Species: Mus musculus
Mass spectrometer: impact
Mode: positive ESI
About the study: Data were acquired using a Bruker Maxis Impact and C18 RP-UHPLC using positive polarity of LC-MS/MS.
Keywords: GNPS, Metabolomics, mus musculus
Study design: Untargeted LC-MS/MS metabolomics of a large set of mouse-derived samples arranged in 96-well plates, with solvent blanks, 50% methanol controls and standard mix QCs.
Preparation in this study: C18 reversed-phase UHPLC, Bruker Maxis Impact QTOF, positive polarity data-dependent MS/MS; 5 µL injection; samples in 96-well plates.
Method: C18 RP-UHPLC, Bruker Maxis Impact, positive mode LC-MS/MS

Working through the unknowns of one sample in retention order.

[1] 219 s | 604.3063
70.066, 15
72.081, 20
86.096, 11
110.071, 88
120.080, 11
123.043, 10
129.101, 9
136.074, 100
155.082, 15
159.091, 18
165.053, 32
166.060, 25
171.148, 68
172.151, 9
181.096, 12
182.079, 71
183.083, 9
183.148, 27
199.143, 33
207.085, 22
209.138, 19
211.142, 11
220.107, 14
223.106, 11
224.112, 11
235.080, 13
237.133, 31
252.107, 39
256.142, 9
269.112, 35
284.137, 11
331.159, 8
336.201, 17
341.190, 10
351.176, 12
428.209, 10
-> Low-mass fragments fit 86.096 C5H12N+, 72.081 C4H10N+, 70.066 C4H8N+. Commonly read as 70.066 (proline immonium), though other structures fit.

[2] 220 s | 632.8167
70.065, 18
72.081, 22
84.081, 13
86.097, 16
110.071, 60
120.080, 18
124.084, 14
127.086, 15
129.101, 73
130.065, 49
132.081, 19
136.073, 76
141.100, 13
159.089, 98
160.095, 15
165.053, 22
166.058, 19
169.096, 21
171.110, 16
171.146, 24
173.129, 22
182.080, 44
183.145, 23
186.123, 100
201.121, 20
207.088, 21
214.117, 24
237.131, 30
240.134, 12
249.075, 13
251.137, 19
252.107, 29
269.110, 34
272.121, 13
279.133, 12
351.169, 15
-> Low-mass fragments fit 86.097 C5H12N+, 84.081 C5H10N+, 72.081 C4H10N+, 70.065 C4H8N+. Commonly read as 86.097 (leucine or isoleucine immonium), 70.065 (proline immonium), though other structures fit.

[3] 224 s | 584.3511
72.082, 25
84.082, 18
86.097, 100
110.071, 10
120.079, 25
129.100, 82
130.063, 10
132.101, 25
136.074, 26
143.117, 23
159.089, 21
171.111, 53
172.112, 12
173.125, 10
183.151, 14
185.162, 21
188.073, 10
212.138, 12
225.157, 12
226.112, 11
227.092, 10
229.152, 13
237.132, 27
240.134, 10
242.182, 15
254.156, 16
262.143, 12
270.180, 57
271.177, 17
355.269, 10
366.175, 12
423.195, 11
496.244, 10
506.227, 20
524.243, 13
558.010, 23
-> Low-mass fragments fit 86.097 C5H12N+, 84.082 C5H10N+, 72.082 C4H10N+. Commonly read as 86.097 (leucine or isoleucine immonium), 84.082 (lysine or pipecolate immonium), though other structures fit.

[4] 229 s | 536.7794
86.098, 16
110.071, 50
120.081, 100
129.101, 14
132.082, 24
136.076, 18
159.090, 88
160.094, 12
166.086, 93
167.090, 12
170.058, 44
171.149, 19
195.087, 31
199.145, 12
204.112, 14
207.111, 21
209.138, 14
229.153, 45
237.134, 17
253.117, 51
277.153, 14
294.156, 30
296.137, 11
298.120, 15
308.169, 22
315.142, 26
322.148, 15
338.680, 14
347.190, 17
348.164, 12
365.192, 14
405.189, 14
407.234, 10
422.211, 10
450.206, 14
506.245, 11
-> Low-mass fragments fit 86.098 C5H12N+. Commonly read as 86.098 (leucine or isoleucine immonium), though other structures fit.

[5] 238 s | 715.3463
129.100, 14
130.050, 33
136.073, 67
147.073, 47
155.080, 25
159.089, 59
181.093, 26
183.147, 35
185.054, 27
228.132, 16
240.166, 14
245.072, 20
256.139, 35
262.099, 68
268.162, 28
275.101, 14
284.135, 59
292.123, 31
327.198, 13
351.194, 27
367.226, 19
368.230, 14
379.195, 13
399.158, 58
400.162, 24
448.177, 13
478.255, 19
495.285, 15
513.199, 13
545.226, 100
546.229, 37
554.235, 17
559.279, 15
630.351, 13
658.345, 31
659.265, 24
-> Unknown.

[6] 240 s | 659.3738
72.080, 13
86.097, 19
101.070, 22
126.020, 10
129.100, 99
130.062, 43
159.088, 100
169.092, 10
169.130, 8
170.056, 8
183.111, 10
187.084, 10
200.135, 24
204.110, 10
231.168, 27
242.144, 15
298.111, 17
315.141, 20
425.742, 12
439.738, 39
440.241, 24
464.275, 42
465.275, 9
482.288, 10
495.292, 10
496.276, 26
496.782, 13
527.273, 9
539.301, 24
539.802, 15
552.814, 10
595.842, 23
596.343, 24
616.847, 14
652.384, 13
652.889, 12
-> Low-mass fragments fit 101.070 C4H9N2O+, 86.097 C5H12N+, 72.080 C4H10N+. Commonly read as 86.097 (leucine or isoleucine immonium), though other structures fit.

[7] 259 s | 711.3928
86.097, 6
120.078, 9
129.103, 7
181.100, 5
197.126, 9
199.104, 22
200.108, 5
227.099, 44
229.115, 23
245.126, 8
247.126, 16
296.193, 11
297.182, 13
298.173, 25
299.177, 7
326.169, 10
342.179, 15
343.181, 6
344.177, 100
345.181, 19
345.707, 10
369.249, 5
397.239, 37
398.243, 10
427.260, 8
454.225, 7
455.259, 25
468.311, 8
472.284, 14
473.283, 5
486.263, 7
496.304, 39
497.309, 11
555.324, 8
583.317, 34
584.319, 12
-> Low-mass fragments fit 86.097 C5H12N+.

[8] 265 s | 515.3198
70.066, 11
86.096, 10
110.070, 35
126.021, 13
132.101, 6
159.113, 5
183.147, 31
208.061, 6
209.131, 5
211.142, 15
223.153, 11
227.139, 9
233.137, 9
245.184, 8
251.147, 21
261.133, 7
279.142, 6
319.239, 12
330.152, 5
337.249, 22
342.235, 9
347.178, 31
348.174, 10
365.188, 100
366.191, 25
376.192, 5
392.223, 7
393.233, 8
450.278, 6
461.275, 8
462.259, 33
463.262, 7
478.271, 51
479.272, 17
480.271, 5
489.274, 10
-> Low-mass fragments fit 86.096 C5H12N+, 70.066 C4H8N+.

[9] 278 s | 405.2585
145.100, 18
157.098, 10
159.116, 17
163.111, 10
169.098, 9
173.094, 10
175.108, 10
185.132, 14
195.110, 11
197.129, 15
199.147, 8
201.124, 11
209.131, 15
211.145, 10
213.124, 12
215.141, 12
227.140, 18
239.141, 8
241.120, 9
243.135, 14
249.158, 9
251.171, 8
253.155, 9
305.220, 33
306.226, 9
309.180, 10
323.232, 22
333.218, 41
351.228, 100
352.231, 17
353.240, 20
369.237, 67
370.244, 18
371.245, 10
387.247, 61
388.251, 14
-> Ion formula C24H37O5+; adduct and structure open. A better scan would help confirm this.

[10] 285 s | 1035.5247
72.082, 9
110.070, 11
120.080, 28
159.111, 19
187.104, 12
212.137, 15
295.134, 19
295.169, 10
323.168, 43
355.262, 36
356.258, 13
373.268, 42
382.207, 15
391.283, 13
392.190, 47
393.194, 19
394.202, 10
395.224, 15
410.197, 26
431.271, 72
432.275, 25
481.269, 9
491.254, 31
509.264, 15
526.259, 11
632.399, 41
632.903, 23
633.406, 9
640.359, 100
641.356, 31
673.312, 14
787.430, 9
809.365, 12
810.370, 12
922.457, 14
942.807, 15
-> Low-mass fragments fit 72.082 C4H10N+.

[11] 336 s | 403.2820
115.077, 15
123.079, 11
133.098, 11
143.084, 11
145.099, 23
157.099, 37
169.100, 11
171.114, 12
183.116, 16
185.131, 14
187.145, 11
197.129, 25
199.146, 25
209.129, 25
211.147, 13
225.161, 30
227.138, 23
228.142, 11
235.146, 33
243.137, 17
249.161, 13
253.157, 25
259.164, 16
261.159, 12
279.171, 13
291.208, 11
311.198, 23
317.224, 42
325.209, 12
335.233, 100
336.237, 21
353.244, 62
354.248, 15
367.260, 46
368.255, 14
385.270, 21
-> Tentative formulas, best first: C20H39N2O6+ 0.32. Mass differences fit H2O to 385.270, 2 H2O to 367.260.

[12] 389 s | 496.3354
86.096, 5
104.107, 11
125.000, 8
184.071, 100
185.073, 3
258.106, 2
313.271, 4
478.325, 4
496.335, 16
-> Ion formula C24H51NO7P+; adduct and structure open.
